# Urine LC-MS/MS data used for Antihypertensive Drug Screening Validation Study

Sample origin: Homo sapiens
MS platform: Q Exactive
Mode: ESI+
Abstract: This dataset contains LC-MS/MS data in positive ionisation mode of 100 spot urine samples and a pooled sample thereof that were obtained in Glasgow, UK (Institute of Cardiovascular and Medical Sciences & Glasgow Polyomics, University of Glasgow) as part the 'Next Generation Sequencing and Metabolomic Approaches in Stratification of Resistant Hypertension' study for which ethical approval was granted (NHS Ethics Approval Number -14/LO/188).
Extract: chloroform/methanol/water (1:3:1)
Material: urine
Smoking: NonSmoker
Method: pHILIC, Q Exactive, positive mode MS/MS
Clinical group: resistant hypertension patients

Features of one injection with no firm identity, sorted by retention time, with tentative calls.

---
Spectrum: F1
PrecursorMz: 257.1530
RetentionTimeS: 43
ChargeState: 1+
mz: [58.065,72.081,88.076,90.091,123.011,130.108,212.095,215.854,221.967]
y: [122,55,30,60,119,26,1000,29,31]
Low-mass fragments fit 90.091 C4H12NO+, 72.081 C4H10N+, 58.065 C3H8N+. No confident formula. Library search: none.

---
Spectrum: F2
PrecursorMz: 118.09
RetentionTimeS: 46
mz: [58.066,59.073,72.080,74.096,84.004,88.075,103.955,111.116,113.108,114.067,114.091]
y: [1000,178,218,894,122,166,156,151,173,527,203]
No confident formula. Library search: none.

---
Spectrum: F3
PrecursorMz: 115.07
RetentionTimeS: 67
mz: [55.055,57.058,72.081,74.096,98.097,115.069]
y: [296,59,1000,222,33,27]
No confident formula. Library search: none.

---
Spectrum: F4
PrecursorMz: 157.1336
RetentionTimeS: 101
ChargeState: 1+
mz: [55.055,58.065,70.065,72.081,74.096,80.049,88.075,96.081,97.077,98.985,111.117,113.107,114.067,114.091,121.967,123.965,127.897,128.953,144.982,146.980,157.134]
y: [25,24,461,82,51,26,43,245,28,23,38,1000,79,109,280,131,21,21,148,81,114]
Low-mass fragments fit 114.091 C6H12NO+, 113.107 C6H13N2+, 96.081 C6H10N+, 72.081 C4H10N+, 70.065 C4H8N+. Possible markers: 70.065 (proline immonium). No confident formula. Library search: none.

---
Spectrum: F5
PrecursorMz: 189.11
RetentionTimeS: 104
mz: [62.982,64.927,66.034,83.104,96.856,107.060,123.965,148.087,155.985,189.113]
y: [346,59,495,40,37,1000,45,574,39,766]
Low-mass fragments fit 107.060 C6H7N2+, 66.034 C4H4N+. No confident formula. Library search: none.

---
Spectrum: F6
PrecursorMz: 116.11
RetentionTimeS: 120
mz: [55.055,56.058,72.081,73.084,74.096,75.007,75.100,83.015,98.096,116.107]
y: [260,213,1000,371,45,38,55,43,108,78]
No confident formula. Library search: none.

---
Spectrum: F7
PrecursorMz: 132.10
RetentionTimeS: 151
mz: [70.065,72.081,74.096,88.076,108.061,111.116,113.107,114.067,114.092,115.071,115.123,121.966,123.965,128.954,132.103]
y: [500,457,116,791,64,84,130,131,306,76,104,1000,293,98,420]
Low-mass fragments fit 88.076 C4H10NO+, 74.096 C4H12N+. No confident formula. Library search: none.

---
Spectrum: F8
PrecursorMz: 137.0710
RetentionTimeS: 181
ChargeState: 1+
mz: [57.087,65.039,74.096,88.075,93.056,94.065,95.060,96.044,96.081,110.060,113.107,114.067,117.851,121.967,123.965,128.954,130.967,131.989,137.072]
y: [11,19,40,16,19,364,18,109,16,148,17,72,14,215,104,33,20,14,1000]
Low-mass fragments fit 110.060 C6H8NO+, 96.044 C5H6NO+, 94.065 C6H8N+, 74.096 C4H12N+, 65.039 C5H5+. No confident formula. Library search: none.

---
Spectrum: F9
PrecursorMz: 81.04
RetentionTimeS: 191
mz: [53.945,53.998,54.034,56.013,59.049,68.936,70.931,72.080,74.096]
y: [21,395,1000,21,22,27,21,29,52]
No confident formula. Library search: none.

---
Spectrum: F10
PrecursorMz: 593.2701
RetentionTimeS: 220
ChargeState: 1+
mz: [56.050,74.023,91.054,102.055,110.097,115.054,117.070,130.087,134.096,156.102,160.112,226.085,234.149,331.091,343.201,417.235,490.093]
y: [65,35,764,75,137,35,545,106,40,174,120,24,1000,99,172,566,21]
Low-mass fragments fit 160.112 C11H14N+, 156.102 C8H14NO2+, 117.070 C9H9+, 110.097 C7H12N+, 91.054 C7H7+. Possible markers: 91.054 (benzyl or tropylium). No confident formula. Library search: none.

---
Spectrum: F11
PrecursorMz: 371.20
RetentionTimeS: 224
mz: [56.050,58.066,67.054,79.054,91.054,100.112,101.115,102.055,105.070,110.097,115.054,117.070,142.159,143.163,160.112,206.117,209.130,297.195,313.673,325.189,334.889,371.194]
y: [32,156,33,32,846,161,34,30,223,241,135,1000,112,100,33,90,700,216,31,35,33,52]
Low-mass fragments fit 117.070 C9H9+, 110.097 C7H12N+, 105.070 C8H9+, 100.112 C6H14N+, 91.054 C7H7+. Possible markers: 91.054 (benzyl or tropylium). No confident formula. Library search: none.

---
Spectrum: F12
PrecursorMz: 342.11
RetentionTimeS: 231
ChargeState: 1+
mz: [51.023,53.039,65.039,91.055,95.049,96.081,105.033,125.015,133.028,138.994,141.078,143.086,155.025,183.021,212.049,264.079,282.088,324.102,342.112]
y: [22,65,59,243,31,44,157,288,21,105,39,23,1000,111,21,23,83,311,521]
Low-mass fragments fit 91.055 C7H7+, 65.039 C5H5+, 53.039 C4H5+. Possible markers: 91.055 (benzyl or tropylium). No confident formula. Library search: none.

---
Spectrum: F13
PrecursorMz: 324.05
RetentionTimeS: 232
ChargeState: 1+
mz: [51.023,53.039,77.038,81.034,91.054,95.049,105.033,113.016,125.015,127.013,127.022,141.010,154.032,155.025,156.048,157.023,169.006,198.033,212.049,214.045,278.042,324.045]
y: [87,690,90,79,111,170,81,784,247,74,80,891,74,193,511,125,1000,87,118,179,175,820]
Low-mass fragments fit 91.054 C7H7+, 81.034 C5H5O+, 77.038 C6H5+, 53.039 C4H5+, 51.023 C4H3+. No confident formula. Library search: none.

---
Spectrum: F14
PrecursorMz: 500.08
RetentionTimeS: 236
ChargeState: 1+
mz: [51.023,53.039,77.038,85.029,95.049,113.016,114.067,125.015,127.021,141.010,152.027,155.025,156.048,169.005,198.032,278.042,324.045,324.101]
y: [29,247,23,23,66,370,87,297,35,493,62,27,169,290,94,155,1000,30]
Low-mass fragments fit 95.049 C6H7O+, 53.039 C4H5+. No confident formula. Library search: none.

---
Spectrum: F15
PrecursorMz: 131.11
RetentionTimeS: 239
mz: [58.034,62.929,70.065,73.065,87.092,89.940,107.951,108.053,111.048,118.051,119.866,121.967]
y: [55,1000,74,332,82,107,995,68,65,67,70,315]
No confident formula. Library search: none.

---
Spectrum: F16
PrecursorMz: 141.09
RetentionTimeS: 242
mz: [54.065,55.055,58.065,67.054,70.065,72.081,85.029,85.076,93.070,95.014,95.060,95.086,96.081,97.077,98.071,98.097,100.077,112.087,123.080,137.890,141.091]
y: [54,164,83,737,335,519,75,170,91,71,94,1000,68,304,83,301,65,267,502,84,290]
Low-mass fragments fit 123.080 C8H11O+, 95.086 C7H11+, 72.081 C4H10N+, 70.065 C4H8N+, 67.054 C5H7+. Possible markers: 70.065 (proline immonium). No confident formula. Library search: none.

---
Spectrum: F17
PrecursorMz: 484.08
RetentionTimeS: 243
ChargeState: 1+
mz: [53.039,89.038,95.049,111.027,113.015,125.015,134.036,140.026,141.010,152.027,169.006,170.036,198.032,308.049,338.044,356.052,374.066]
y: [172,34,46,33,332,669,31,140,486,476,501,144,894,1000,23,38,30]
Low-mass fragments fit 53.039 C4H5+. No confident formula. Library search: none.

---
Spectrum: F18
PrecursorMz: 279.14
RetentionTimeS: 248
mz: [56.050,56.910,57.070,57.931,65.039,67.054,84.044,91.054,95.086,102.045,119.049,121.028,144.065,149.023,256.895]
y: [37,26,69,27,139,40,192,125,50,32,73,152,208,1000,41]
Low-mass fragments fit 121.028 C7H5O2+, 91.054 C7H7+, 65.039 C5H5+, 57.070 C4H9+. No confident formula. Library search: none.

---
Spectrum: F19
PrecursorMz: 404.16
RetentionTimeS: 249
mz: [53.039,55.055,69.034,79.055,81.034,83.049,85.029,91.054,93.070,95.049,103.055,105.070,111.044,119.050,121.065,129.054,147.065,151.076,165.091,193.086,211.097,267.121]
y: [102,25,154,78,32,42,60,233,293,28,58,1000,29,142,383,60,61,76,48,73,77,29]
Low-mass fragments fit 121.065 C8H9O+, 105.070 C8H9+, 93.070 C7H9+, 91.054 C7H7+, 69.034 C4H5O+. Possible markers: 91.054 (benzyl or tropylium). No confident formula. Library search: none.

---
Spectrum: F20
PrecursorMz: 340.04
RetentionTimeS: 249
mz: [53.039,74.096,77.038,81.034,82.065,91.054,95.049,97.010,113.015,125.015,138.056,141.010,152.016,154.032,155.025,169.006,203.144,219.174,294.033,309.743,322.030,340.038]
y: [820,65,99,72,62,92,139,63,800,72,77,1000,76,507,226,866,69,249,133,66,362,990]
Low-mass fragments fit 91.054 C7H7+, 81.034 C5H5O+, 77.038 C6H5+, 74.096 C4H12N+, 53.039 C4H5+. No confident formula. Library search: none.

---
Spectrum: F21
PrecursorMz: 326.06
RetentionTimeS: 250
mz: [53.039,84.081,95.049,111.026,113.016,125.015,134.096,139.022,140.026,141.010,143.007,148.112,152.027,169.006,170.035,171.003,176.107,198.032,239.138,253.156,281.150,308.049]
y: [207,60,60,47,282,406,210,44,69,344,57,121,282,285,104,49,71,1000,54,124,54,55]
Low-mass fragments fit 95.049 C6H7O+, 84.081 C5H10N+, 53.039 C4H5+. No confident formula. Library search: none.

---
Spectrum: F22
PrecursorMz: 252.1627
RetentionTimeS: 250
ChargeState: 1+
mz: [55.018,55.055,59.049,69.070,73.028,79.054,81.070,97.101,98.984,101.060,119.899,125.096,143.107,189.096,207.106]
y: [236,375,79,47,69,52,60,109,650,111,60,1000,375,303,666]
Low-mass fragments fit 59.049 C3H7O+. No confident formula. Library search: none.
